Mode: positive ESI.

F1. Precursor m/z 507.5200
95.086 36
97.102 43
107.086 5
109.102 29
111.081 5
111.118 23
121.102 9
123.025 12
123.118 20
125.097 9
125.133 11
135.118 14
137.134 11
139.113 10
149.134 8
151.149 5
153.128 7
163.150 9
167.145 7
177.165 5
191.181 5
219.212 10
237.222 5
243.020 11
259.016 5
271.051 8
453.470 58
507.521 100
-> Small ions: 167.145 C11H19O+, 163.150 C12H19+, 153.128 C10H17O+, 151.149 C11H19+, 149.134 C11H17+, 139.113 C9H15O+, 137.134 C10H17+, 135.118 C10H15+, 125.133 C9H17+, 125.097 C8H13O+, 123.118 C9H15+, 121.102 C9H13+, 111.118 C8H15+, 109.102 C8H13+, 107.086 C8H11+, 97.102 C7H13+, 95.086 C7H11+. Candidate ion formulas, none certain: C34H67O2+ 0.41. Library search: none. Retention 74.3 min.

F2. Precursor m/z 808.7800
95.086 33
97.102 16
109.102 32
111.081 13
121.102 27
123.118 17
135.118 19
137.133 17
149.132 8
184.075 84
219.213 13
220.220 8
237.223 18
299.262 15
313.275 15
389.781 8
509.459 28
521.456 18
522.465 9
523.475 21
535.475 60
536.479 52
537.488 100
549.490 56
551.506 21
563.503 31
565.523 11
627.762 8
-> Small ions: 137.133 C10H17+, 135.118 C10H15+, 123.118 C9H15+, 121.102 C9H13+, 111.081 C7H11O+, 109.102 C8H13+, 97.102 C7H13+, 95.086 C7H11+. Formula: undetermined. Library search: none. Retention 73.4 min.

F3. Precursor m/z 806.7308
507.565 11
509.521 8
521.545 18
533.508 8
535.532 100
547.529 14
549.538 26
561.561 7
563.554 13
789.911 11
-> Composition C50H96NO6+; not identified further. This scan alone may not settle the call. Retention 73.3 min.

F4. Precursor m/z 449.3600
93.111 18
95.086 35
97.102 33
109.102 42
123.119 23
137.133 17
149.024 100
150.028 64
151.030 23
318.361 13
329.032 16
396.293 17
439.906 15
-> Small ions: 109.102 C8H13+, 97.102 C7H13+, 95.086 C7H11+. Formula: undetermined. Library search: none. Retention 72.9 min.

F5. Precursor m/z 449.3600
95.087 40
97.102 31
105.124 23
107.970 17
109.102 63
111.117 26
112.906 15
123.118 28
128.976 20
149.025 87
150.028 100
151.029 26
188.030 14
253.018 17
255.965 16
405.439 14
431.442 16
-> Small ions: 123.118 C9H15+, 109.102 C8H13+, 97.102 C7H13+, 95.087 C7H11+. Formula: undetermined. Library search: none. Retention 74.0 min.

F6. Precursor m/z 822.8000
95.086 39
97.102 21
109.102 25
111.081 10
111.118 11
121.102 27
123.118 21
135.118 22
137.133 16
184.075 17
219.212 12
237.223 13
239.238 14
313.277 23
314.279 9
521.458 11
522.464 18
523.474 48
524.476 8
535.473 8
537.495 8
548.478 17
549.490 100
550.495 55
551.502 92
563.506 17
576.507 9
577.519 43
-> Tentative composition C52H104NO5+. This scan alone may not settle the call. Retention 73.7 min.

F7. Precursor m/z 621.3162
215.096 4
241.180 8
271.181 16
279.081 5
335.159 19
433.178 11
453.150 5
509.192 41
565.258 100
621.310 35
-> Composition C33H51O7P2+; not identified further. This scan alone may not settle the call. Retention 73.0 min.

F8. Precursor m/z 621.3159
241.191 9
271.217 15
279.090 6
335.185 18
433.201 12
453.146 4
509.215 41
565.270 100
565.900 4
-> Composition C33H51O7P2+; not identified further. This scan alone may not settle the call. Some main peaks are unassigned, so the spectrum may be mixed. Retention 74.1 min.

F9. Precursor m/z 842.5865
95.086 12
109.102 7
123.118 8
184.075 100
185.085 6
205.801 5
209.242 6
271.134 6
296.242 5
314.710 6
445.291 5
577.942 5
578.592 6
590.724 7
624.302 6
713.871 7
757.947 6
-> Small ions: 109.102 C8H13+, 95.086 C7H11+. Formula: undetermined. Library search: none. Retention 73.9 min.

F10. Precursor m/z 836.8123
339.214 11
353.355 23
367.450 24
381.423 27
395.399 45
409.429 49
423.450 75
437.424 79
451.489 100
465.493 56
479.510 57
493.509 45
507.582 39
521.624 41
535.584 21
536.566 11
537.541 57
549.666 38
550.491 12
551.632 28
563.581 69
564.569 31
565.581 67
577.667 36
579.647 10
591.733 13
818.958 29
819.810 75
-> Tentative composition C53H106NO5+. This scan alone may not settle the call. Retention 74.1 min.

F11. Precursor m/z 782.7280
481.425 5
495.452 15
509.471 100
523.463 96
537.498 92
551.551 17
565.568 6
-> Composition C48H96NO6+; not identified further. Retention 73.8 min.

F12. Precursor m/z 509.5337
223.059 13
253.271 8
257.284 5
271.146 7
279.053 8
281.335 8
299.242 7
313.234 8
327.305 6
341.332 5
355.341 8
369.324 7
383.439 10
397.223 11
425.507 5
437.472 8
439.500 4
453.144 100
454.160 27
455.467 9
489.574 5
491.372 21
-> Tentative composition C34H69O2+. This scan alone may not settle the call. Some main peaks are unassigned, so the spectrum may be mixed. Retention 73.2 min.

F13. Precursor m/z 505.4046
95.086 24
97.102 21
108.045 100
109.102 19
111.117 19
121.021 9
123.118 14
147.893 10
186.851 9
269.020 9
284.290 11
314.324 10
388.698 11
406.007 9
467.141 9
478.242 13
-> Small ions: 123.118 C9H15+, 109.102 C8H13+, 108.045 C6H6NO+, 97.102 C7H13+, 95.086 C7H11+. Candidate ion formulas, none certain: C30H53N2O4+ 0.30. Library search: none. Retention 73.4 min.

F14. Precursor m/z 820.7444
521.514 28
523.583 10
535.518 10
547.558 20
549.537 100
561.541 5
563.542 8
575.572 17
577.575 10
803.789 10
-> Tentative composition C51H98NO6+. This scan alone may not settle the call. Retention 73.6 min.

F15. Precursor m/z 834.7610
535.539 42
537.580 11
547.559 8
549.529 37 C36H69O3+
561.556 21
563.533 100
575.554 24
577.560 16 C38H73O3+
589.554 7
817.854 18
-> Tentative composition C52H100NO6+. (p = 0.64). Retention 74.0 min.

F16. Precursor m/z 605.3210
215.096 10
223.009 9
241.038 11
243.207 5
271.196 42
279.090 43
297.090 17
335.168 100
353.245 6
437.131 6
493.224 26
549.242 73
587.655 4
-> Composition C33H51O6P2+; not identified further. This scan alone may not settle the call. Retention 73.8 min.

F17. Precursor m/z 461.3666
109.102 13 C8H13+
149.024 100 C8H5O3+
158.838 7
239.195 8
-> Tentative composition C29H49O4+. Class: Benzene and substituted derivatives. (p = 0.82). Retention 73.0 min.

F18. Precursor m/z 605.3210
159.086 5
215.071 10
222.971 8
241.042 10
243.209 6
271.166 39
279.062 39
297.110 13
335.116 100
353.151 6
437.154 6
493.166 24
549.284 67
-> Composition C33H51O6P2+; not identified further. This scan alone may not settle the call. Retention 73.9 min.

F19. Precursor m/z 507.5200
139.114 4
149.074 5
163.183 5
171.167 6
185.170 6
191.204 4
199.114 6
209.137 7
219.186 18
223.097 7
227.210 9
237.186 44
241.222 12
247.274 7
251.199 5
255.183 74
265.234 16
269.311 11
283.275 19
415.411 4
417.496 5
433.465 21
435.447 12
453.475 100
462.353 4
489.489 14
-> Tentative composition C34H67O2+. This scan alone may not settle the call. Some main peaks are unassigned, so the spectrum may be mixed. Retention 72.9 min.

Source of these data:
Species: Mus musculus
Mass spectrometer: LTQ Orbitrap Velos
Preparation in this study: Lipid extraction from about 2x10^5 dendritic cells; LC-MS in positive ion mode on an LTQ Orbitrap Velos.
Time: 24 h
Method: lipidomics, positive mode, LTQ Orbitrap Velos
Material: dendritic cells
Treatment: West Nile virus wild type (WNV-NY)
Data set: Mouse dendritic cell lipidome response to wild-type West Nile virus (WNV-NY)
